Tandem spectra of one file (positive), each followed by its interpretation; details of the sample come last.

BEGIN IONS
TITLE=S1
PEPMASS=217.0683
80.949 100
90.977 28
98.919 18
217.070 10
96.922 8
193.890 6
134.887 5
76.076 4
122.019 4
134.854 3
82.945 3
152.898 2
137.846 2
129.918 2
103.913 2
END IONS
Likely inorganic or metal-containing ion. Estimated probability 0.80. Retention time: 0.6 min.

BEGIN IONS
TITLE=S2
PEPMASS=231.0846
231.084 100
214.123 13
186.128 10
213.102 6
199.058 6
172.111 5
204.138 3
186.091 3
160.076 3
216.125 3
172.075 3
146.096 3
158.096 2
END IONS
Best ion formula, uncertain: C8H16NaO6+. A better scan would help confirm this. Retention time: 0.6 min.

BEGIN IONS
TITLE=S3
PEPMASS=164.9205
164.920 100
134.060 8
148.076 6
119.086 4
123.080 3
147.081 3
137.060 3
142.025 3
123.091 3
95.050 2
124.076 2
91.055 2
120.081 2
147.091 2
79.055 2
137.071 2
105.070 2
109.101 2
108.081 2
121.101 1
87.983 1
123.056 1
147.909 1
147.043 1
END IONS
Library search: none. No formula scored well. Retention time: 0.7 min.

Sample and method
Source given for the study: environmental samples
Acquired on: Q Exactive
Study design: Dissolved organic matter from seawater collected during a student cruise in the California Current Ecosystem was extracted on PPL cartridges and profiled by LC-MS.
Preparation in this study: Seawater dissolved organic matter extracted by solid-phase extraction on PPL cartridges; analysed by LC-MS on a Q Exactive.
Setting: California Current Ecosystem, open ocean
Material: seawater dissolved organic matter
Extract: solid-phase extraction, PPL cartridge
Dataset: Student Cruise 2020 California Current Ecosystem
Keywords: DOM, Ocean, CCE
MassIVE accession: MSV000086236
